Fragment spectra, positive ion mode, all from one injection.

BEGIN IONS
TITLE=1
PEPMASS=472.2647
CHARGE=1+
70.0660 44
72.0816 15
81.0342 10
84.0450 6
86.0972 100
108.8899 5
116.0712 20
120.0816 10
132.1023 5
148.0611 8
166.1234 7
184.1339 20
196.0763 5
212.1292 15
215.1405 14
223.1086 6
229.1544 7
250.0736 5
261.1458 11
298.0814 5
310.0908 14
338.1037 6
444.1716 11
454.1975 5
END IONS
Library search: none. No formula scored well. Fragments with one fitting formula: 166.1234 C10H16NO+, 148.0611 C5H10NO4+, 132.1023 C6H14NO2+, 120.0816 C8H10N+, 116.0712 C5H10NO2+, 86.0972 C5H12N+, 84.0450 C4H6NO+, 81.0342 C5H5O+, 72.0816 C4H10N+. Commonly read as 86.0972 (leucine or isoleucine immonium), though other structures fit. Elutes at 9.2 min.

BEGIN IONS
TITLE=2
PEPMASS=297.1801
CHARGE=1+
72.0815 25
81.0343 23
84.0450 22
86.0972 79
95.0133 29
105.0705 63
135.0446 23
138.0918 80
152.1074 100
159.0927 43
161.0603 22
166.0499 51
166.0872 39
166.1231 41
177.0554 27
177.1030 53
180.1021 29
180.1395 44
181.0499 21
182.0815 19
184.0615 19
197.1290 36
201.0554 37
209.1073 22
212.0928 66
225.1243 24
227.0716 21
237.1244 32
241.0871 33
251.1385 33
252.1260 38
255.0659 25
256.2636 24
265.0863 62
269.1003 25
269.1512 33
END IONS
Best ion formula, uncertain: C15H25N2O4+. Confidence 0.84. Elutes at 9.2 min.
Peak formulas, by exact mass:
  269.1512 = C13H21N2O4+ (C2H4 lost)
  237.1244 = C12H17N2O3+ (C3H8O lost)
  225.1243 = C11H17N2O3+ (C4H8O lost)
  212.0928 = C10H14NO4+ (C5H11N lost)
  209.1073 = C14H13N2+ (CH12O4 lost)
  197.1290 = C10H17N2O2+ (C5H8O2 lost)
  184.0615 = C8H10NO4+ (C7H15N lost)
  182.0815 = C9H12NO3+ (C6H13NO lost)
  181.0499 = C9H9O4+ (C6H16N2 lost)
  180.1395 = C11H18NO+ (C4H7NO3 lost)
  180.1021 = C10H14NO2+ (C5H11NO2 lost)
  177.1030 = C10H13N2O+ (C5H12O3 lost)
  166.1231 = C10H16NO+ (C5H9NO3 lost)
  166.0872 = C9H12NO2+ (C6H13NO2 lost)
  166.0499 = C8H8NO3+ (C7H17NO lost)
  161.0603 = C10H9O2+ (C5H16N2O2 lost)
  159.0927 = C10H11N2+ (C5H14O4 lost)
  152.1074 = C9H14NO+ (C6H11NO3 lost)
  138.0918 = C8H12NO+ (C7H13NO3 lost)
  135.0446 = C8H7O2+ (C7H18N2O2 lost)
  105.0705 = C8H9+ (C7H16N2O4 lost)
  95.0133 = C5H3O2+
  86.0972 = C5H12N+
  84.0450 = C4H6NO+
  81.0343 = C5H5O+
  72.0815 = C4H10N+

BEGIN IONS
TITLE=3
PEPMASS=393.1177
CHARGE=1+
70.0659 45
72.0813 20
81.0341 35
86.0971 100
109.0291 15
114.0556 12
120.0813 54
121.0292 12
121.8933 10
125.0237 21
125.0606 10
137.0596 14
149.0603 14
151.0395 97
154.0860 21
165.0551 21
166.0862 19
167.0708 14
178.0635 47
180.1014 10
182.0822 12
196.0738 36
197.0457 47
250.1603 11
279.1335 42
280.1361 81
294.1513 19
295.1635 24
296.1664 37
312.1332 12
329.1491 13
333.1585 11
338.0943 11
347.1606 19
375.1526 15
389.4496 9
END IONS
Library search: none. No formula scored well. Fragments with one fitting formula: 125.0606 C7H9O2+, 125.0237 C6H5O3+, 120.0813 C8H10N+, 114.0556 C5H8NO2+, 109.0291 C6H5O2+, 86.0971 C5H12N+, 81.0341 C5H5O+, 72.0813 C4H10N+, 70.0659 C4H8N+. Commonly read as 120.0813 (phenylalanine immonium), 86.0971 (leucine or isoleucine immonium), 70.0659 (proline immonium), though other structures fit. Elutes at 9.2 min.

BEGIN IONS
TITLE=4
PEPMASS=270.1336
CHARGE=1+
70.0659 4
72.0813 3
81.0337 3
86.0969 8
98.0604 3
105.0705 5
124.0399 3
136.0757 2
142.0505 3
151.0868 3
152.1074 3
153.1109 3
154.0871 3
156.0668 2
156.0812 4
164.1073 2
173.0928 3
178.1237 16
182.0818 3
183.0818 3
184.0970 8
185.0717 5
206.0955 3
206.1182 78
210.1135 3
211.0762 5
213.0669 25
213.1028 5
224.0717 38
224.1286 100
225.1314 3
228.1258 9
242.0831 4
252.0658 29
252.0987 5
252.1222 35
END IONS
Likely formula C13H19NO5 ([M+H]+, ion C13H20NO5+). Class: Carboxylic acids and derivatives. Confidence 0.90. Elutes at 9.2 min.
Peak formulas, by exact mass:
  224.1286 = C12H18NO3+ (CH2O2 lost)
  206.1182 = C12H16NO2+ (CH2O2 + H2O lost)
  184.0970 = C9H14NO3+ (C4H6O2 lost)
  178.1237 = C11H16NO+ (C2H4O4 lost)
  156.0812 = C11H10N+ (C2H10O5 lost)
  105.0705 = C8H9+ (C5H11NO5 lost)
  86.0969 = C5H12N+ (C8H8O5 lost)

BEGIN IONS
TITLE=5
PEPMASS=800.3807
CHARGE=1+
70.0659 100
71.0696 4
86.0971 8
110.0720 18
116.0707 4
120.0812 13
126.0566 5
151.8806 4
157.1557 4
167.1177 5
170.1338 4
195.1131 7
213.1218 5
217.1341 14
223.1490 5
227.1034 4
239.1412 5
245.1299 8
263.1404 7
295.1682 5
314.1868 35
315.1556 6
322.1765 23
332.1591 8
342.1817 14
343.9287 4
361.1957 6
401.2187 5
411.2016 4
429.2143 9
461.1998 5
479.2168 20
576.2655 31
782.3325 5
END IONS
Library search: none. No formula scored well. Fragments with one fitting formula: 120.0812 C8H10N+, 110.0720 C5H8N3+, 86.0971 C5H12N+, 70.0659 C4H8N+. Commonly read as 110.0720 (histidine immonium), 70.0659 (proline immonium), though other structures fit. Elutes at 9.2 min.

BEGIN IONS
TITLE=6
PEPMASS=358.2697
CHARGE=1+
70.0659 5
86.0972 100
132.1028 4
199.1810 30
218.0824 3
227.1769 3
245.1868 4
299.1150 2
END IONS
Likely formula C18H35N3O4 ([M+H]+, ion C18H36N3O4+). Confidence 0.96. Elutes at 9.2 min.
Structure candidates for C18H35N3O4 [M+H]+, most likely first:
  Leu-leu-leu, CC(C)CC(N)C(=O)NC(CC(C)C)C(=O)NC(CC(C)C)C(=O)O 15%
  Ile-Ile-Ile, CCC(C)C(N)C(=O)NC(C(=O)NC(C(=O)O)C(C)CC)C(C)CC 4%
  not listed 81%
Peak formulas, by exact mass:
  199.1810 = C11H23N2O+ (C7H13NO3 lost)
  86.0972 = C5H12N+
  70.0659 = C4H8N+

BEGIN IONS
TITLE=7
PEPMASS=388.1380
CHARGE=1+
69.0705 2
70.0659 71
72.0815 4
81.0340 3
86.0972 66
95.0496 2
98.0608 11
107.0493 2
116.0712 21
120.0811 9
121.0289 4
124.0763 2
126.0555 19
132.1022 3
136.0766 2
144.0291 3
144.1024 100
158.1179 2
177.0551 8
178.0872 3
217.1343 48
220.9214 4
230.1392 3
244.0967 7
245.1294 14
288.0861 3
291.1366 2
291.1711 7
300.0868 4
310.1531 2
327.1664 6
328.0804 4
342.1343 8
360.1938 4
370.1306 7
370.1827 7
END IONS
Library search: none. No formula scored well. Fragments with one fitting formula: 144.1024 C7H14NO2+, 126.0555 C6H8NO2+, 120.0811 C8H10N+, 116.0712 C5H10NO2+, 98.0608 C5H8NO+, 86.0972 C5H12N+, 70.0659 C4H8N+. Commonly read as 86.0972 (leucine or isoleucine immonium), 70.0659 (proline immonium), though other structures fit. Elutes at 9.2 min.

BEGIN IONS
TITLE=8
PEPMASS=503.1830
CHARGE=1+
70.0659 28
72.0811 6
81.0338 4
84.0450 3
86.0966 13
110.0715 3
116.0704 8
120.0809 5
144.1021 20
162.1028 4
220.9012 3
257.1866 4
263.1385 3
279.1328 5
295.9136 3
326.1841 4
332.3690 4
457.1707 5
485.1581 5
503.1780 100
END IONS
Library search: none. No formula scored well. Fragments with one fitting formula: 162.1028 C9H12N3+, 144.1021 C7H14NO2+, 120.0809 C8H10N+, 110.0715 C5H8N3+, 86.0966 C5H12N+, 84.0450 C4H6NO+, 81.0338 C5H5O+, 72.0811 C4H10N+, 70.0659 C4H8N+. Commonly read as 120.0809 (phenylalanine immonium), 86.0966 (leucine or isoleucine immonium), 70.0659 (proline immonium), though other structures fit. Elutes at 9.2 min.

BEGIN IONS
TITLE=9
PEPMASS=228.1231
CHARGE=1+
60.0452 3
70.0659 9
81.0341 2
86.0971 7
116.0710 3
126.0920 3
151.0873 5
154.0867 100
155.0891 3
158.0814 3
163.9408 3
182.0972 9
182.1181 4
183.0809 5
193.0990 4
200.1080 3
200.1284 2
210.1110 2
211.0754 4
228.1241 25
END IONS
Likely formula C11H17NO4 ([M+H]+, ion C11H18NO4+). Class: Carboxylic acids and derivatives. Confidence 0.85. Elutes at 9.2 min.
Peak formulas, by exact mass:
  228.1241 = C11H18NO4+ precursor
  182.1181 = C10H16NO2+ (CH2O2 lost)
  154.0867 = C8H12NO2+ (C3H6O2 lost)
  86.0971 = C5H12N+ (C6H6O4 lost)
  70.0659 = C4H8N+ (C7H10O4 lost)

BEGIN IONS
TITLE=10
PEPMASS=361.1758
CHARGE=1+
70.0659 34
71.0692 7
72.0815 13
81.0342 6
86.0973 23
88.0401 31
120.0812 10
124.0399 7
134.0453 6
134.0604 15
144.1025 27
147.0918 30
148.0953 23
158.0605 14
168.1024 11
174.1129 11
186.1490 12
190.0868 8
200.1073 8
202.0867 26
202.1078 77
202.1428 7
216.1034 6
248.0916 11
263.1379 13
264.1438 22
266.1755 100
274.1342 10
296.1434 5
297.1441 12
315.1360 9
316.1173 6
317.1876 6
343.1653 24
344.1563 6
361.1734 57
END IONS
Likely formula C19H24N2O5 ([M+H]+, ion C19H25N2O5+). Class: Carboxylic acids and derivatives. Confidence 0.89. Elutes at 9.2 min.
Peak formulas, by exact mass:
  361.1734 = C19H25N2O5+ precursor
  317.1876 = C18H25N2O3+ (CO2 lost)
  315.1360 = C17H19N2O4+ (C2H6O lost)
  216.1034 = C13H14NO2+ (C6H11NO3 lost)
  202.1078 = C9H16NO4+ (C10H9NO lost)
  202.0867 = C12H12NO2+ (C7H13NO3 lost)
  200.1073 = C13H14NO+ (C6H11NO4 lost)
  190.0868 = C11H12NO2+ (C8H13NO3 lost)
  186.1490 = C10H20NO2+ (C9H5NO3 lost)
  174.1129 = C8H16NO3+ (C11H9NO2 lost)
  168.1024 = C9H14NO2+ (C10H11NO3 lost)
  158.0605 = C10H8NO+
  147.0918 = C9H11N2+
  144.1025 = C7H14NO2+
  134.0604 = C8H8NO+
  134.0453 = C4H8NO4+
  124.0399 = C6H6NO2+
  120.0812 = C8H10N+
  88.0401 = C3H6NO2+
  86.0973 = C5H12N+
  81.0342 = C5H5O+
  72.0815 = C4H10N+
  70.0659 = C4H8N+

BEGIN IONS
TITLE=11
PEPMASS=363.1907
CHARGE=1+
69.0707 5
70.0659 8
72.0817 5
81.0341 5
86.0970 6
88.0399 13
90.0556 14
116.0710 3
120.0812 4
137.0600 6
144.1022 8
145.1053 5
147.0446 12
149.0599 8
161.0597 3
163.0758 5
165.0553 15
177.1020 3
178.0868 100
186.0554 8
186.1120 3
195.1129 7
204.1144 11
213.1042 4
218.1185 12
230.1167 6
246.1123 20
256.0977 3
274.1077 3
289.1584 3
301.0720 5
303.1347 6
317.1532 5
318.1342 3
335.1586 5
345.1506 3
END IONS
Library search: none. No formula scored well. Fragments with one fitting formula: 144.1022 C7H14NO2+, 90.0556 C3H8NO2+, 88.0399 C3H6NO2+, 86.0970 C5H12N+, 81.0341 C5H5O+, 70.0659 C4H8N+. Elutes at 9.2 min.

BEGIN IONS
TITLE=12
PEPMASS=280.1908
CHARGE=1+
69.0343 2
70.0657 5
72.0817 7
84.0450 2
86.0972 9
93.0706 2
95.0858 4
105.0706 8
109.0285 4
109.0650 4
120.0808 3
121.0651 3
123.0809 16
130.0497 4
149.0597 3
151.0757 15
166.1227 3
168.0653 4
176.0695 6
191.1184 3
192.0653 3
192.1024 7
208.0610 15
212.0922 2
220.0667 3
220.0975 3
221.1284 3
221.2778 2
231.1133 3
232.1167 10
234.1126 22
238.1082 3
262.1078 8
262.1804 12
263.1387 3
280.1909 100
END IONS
The ion is C16H26NO3+. Confidence 0.99. Elutes at 9.2 min.
Peak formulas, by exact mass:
  280.1909 = C16H26NO3+ precursor
  262.1804 = C16H24NO2+ (H2O lost)
  192.1024 = C11H14NO2+ (C5H12O lost)
  168.0653 = C8H10NO3+ (C8H16 lost)
  166.1227 = C10H16NO+ (C6H10O2 lost)
  151.0757 = C9H11O2+ (C7H15NO lost)
  149.0597 = C9H9O2+ (C7H17NO lost)
  130.0497 = C5H8NO3+ (C11H18 lost)
  123.0809 = C8H11O+ (C8H15NO2 lost)
  121.0651 = C8H9O+ (C8H17NO2 lost)
  120.0808 = C8H10N+ (C8H16O3 lost)
  109.0650 = C7H9O+ (C9H17NO2 lost)
  109.0285 = C6H5O2+ (C10H21NO lost)
  105.0706 = C8H9+ (C8H17NO3 lost)
  95.0858 = C7H11+ (C9H15NO3 lost)
  93.0706 = C7H9+ (C9H17NO3 lost)
  86.0972 = C5H12N+ (C11H14O3 lost)
  84.0450 = C4H6NO+ (C12H20O2 lost)
  72.0817 = C4H10N+
  70.0657 = C4H8N+
  69.0343 = C4H5O+

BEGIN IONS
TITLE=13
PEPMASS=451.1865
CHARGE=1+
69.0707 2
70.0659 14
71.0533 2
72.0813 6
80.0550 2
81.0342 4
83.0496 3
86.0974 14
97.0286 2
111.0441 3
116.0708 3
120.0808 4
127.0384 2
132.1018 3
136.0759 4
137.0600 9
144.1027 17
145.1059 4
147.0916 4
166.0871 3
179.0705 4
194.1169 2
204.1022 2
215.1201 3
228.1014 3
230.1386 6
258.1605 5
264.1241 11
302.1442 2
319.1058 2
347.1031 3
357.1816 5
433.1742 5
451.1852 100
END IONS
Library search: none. No formula scored well. Fragments with one fitting formula: 166.0871 C9H12NO2+, 144.1027 C7H14NO2+, 136.0759 C8H10NO+, 120.0808 C8H10N+, 116.0708 C5H10NO2+, 111.0441 C6H7O2+, 97.0286 C5H5O2+, 83.0496 C5H7O+, 81.0342 C5H5O+, 72.0813 C4H10N+, 70.0659 C4H8N+, 69.0707 C5H9+. Commonly read as 136.0759 (tyrosine immonium), 120.0808 (phenylalanine immonium), 70.0659 (proline immonium), though other structures fit. Elutes at 9.2 min.

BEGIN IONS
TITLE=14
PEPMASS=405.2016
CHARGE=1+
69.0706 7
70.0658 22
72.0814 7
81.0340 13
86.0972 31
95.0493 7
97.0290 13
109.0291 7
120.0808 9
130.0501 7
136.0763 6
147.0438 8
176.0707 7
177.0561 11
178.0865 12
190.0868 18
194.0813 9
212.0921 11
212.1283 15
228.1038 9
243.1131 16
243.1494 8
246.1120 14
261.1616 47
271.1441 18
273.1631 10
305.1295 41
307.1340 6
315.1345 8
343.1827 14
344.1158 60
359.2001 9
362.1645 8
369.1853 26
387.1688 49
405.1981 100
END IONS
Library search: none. No formula scored well. Mass differences fit C6H10O5 to 243.1494. Fragments with one fitting formula: 136.0763 C8H10NO+, 130.0501 C5H8NO3+, 120.0808 C8H10N+, 109.0291 C6H5O2+, 97.0290 C5H5O2+, 95.0493 C6H7O+, 86.0972 C5H12N+, 81.0340 C5H5O+, 72.0814 C4H10N+, 70.0658 C4H8N+, 69.0706 C5H9+. Commonly read as 86.0972 (leucine or isoleucine immonium), 70.0658 (proline immonium), though other structures fit. Elutes at 9.2 min.

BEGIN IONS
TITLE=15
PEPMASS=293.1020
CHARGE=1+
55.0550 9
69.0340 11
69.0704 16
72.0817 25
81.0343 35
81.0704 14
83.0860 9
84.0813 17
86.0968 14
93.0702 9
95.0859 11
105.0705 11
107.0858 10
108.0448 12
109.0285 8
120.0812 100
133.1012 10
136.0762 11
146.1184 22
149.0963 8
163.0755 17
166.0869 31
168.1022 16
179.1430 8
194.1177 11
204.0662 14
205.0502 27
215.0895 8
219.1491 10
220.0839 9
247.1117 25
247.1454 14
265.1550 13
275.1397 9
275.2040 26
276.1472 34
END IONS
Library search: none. No formula scored well. Fragments with one fitting formula: 149.0963 C10H13O+, 146.1184 C7H16NO2+, 136.0762 C8H10NO+, 120.0812 C8H10N+, 109.0285 C6H5O2+, 108.0448 C6H6NO+, 107.0858 C8H11+, 105.0705 C8H9+, 95.0859 C7H11+, 93.0702 C7H9+, 86.0968 C5H12N+, 84.0813 C5H10N+, 83.0860 C6H11+, 81.0704 C6H9+, 81.0343 C5H5O+, 69.0704 C5H9+, 69.0340 C4H5O+. Commonly read as 120.0812 (phenylalanine immonium), 84.0813 (lysine or pipecolate immonium), though other structures fit. Elutes at 9.3 min.

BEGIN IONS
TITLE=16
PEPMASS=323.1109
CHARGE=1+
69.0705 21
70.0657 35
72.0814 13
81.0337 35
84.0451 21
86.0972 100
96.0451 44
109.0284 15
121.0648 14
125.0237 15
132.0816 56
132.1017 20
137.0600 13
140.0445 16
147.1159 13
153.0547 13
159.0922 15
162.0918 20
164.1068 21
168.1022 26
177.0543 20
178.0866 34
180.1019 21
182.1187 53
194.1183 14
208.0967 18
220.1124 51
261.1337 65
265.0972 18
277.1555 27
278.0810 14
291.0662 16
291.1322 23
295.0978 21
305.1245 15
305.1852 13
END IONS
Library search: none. No formula scored well. Mass differences fit C6H10O4 to 177.0543. Fragments with one fitting formula: 159.0922 C10H11N2+, 132.0816 C9H10N+, 125.0237 C6H5O3+, 109.0284 C6H5O2+, 96.0451 C5H6NO+, 86.0972 C5H12N+, 84.0451 C4H6NO+, 81.0337 C5H5O+, 72.0814 C4H10N+, 70.0657 C4H8N+, 69.0705 C5H9+. Commonly read as 159.0922 (tryptophan immonium), 86.0972 (leucine or isoleucine immonium), 84.0451 (glutamate or glutamine fragment), though other structures fit. Elutes at 9.3 min.

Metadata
Source given for the study: cereal vinegar sediment (food)
MS platform: Q Exactive HF-X
Preparation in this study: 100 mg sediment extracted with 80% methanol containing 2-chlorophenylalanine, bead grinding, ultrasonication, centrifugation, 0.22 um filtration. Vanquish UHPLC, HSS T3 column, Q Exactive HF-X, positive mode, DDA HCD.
Extract: 80% methanol
Method: positive mode, HSS T3, Q Exactive HF-X
Material: cereal vinegar sediment
Project: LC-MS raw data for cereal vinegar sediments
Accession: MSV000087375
